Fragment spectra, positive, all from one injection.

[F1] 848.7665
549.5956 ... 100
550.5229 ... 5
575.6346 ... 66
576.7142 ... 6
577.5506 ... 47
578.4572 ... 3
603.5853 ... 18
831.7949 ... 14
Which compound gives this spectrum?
Tentative composition C53H102NO6+. Estimated probability 0.72. Eluted at 1645 s.
Fragment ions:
549.5956: C38H77O+

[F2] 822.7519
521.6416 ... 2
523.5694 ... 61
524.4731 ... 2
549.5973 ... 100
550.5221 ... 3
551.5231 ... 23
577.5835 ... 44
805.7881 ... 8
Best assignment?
Tentative composition C51H100NO6+. Class: Glycerolipids. This scan alone may not settle the call. Estimated probability 0.90. Eluted at 1646 s.
Fragment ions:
549.5973: C38H77O+

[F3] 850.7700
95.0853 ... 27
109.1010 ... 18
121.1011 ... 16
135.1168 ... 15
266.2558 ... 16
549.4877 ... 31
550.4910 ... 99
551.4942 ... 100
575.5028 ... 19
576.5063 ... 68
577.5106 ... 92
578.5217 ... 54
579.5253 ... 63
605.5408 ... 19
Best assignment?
Tentative composition C53H102NO6+. What was isolated is the M+2 isotope of that ion. Eluted at 1646 s.

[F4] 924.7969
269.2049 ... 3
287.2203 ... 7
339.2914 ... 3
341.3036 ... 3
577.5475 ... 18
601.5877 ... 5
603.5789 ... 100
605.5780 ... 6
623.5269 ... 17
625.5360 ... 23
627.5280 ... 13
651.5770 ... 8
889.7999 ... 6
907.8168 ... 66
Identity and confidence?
Ion formula C59H106NO6+; adduct and structure open. Eluted at 1647 s.

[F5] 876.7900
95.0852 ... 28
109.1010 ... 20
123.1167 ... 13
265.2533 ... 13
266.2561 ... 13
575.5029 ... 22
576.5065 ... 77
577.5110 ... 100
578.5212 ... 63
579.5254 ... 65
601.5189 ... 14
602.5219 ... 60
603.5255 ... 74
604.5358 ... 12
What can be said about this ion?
Tentative composition C55H104NO6+. What was isolated is the M+2 isotope of that ion. Eluted at 1648 s.

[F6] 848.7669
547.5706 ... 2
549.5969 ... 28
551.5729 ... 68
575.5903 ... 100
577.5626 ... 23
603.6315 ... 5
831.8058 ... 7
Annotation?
Ion formula C53H102NO6+; adduct and structure open. This scan alone may not settle the call. Eluted at 1655 s.

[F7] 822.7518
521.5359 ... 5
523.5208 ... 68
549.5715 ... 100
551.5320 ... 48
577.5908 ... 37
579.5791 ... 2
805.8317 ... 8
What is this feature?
Tentative composition C51H100NO6+. This scan alone may not settle the call. Eluted at 1655 s.

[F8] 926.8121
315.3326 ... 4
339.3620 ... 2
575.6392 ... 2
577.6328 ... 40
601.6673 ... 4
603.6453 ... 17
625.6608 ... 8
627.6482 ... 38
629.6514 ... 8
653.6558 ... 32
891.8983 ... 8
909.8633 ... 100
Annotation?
Tentative composition C59H108NO6+. Eluted at 1660 s.

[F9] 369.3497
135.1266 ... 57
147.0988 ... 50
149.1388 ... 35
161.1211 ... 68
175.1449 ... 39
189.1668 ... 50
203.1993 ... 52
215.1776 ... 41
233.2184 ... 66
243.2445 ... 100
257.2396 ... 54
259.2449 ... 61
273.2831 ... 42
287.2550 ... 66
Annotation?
Ion formula C27H45+; adduct and structure open. This scan alone may not settle the call. Much of the strong signal is not assigned to this ion. Eluted at 1660 s.

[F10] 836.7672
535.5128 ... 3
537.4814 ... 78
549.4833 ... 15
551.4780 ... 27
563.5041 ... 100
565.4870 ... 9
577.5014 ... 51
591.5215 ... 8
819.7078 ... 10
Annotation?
Ion C52H102NO6+, likely [M+NH4]+ of C52H98O6; structure open. Eluted at 1663 s.

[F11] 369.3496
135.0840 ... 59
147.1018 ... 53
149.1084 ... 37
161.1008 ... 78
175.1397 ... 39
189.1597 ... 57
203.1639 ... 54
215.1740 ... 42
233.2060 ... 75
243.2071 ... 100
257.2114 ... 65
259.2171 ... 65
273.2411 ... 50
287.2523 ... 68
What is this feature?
Tentative composition C27H45+. This scan alone may not settle the call. Much of the strong signal is not assigned to this ion. Eluted at 1669 s.

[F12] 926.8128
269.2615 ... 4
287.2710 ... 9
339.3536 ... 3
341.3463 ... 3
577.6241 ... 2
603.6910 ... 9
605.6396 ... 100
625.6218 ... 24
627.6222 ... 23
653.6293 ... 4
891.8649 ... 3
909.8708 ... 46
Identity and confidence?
Ion formula C59H108NO6+; adduct and structure open. Eluted at 1669 s.

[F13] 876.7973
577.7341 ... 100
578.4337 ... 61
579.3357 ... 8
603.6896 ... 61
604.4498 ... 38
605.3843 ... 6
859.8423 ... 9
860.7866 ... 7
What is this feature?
Tentative composition C55H106NO6+. This scan alone may not settle the call. Eluted at 1670 s.

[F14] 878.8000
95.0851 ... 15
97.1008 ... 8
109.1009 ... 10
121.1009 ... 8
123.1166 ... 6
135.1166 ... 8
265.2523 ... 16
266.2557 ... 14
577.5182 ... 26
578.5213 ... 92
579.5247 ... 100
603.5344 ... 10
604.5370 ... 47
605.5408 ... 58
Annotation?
Fragments with one fitting formula: 135.1166 C10H15+, 123.1166 C9H15+, 121.1009 C9H13+, 109.1009 C8H13+, 97.1008 C7H13+, 95.0851 C7H11+. Eluted at 1672 s.

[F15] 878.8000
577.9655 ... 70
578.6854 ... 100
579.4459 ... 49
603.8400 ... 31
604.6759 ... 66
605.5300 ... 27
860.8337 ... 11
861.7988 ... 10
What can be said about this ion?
Tentative composition C55H106NO6+. What was isolated is the M+2 isotope of that ion. Eluted at 1672 s.

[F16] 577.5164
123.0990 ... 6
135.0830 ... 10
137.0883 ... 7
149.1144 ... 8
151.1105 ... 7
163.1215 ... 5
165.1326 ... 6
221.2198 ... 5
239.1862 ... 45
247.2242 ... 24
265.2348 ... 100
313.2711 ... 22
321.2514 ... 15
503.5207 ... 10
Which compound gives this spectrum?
Ion formula C37H69O4+; adduct and structure open. This scan alone may not settle the call. Much of the strong signal is not assigned to this ion. Eluted at 1674 s.

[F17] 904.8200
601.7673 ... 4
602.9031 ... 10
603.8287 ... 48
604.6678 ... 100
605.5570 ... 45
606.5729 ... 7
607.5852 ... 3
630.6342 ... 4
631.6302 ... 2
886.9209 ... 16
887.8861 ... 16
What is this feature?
Tentative composition C57H108NO6+. What was isolated is the M+2 isotope of that ion. Eluted at 1675 s.

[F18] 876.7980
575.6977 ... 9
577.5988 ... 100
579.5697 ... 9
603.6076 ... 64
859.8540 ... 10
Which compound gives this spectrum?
Tentative composition C55H106NO6+. This scan alone may not settle the call. Eluted at 1679 s.

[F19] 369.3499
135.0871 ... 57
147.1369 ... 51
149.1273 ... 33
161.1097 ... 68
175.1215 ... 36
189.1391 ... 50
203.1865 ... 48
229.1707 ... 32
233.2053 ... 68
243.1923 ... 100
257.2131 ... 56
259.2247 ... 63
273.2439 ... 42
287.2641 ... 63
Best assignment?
Tentative composition C27H45+. This scan alone may not settle the call. Much of the strong signal is not assigned to this ion. Eluted at 1679 s.

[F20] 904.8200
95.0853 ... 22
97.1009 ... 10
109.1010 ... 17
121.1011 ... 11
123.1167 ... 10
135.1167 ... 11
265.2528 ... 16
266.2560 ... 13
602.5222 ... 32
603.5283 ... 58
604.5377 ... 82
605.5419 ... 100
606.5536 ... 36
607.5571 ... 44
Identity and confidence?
Ion formula C57H108NO6+; adduct and structure open. What was isolated is the M+2 isotope of that ion. Eluted at 1683 s.

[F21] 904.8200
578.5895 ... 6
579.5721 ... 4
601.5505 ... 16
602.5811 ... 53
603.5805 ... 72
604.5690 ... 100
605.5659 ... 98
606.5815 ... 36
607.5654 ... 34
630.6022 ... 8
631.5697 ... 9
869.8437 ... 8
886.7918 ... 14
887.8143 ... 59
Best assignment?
Tentative composition C57H108NO6+. What was isolated is the M+2 isotope of that ion. Eluted at 1683 s.

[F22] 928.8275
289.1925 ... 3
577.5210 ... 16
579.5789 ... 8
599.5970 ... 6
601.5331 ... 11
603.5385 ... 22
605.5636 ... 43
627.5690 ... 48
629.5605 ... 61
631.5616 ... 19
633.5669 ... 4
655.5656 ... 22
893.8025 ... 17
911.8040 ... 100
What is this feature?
Tentative composition C59H110NO6+. Estimated probability 0.70. Eluted at 1686 s.
Fragment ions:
577.5210: C37H69O4+
599.5970: C38H79O4+
627.5690: C42H75O3+
655.5656: C43H75O4+
911.8040: C59H107O6+

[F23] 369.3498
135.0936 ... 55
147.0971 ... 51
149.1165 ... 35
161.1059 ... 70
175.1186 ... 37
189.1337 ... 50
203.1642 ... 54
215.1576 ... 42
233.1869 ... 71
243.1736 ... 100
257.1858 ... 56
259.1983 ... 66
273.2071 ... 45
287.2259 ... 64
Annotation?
Ion formula C27H45+; adduct and structure open. This scan alone may not settle the call. Much of the strong signal is not assigned to this ion. Eluted at 1688 s.

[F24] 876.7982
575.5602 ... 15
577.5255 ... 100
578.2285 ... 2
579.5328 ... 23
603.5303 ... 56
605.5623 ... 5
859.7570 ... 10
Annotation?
Ion formula C55H106NO6+; adduct and structure open. Eluted at 1689 s.

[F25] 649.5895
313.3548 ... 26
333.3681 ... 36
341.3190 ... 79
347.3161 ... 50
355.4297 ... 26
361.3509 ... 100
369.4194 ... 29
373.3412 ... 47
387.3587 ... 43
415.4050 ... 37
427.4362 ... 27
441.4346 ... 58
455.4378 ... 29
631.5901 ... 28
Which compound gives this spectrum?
Tentative composition C45H77O2+. This scan alone may not settle the call. Much of the strong signal is not assigned to this ion. Eluted at 1699 s.

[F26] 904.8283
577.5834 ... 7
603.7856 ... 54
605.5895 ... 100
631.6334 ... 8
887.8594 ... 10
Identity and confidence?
Ion C57H110NO6+, likely [M+NH4]+ of C57H106O6; structure open. Estimated probability 0.72. Eluted at 1700 s.
Fragment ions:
605.5895: C40H77O3+

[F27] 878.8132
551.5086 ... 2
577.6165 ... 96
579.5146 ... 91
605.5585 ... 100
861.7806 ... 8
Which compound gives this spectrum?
Tentative composition C55H108NO6+. This scan alone may not settle the call. Eluted at 1701 s.

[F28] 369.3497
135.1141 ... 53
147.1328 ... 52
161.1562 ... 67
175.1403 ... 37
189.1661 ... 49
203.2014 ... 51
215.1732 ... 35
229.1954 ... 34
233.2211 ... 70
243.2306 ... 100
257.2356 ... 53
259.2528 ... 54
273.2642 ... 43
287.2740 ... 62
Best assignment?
Tentative composition C27H45+. This scan alone may not settle the call. Much of the strong signal is not assigned to this ion. Eluted at 1701 s.

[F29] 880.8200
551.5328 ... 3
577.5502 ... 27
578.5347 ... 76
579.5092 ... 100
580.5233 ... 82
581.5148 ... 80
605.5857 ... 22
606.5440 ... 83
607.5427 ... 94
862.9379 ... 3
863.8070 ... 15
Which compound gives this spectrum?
Tentative composition C55H108NO6+. What was isolated is the M+2 isotope of that ion. Eluted at 1703 s.

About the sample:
Acquired on: LTQ Velos ETD
Study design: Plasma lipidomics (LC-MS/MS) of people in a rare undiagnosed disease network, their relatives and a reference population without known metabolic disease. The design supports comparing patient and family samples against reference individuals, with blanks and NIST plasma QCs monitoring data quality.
Run type: pooled QC
Method: LC-MS/MS lipidomics positive mode
Project: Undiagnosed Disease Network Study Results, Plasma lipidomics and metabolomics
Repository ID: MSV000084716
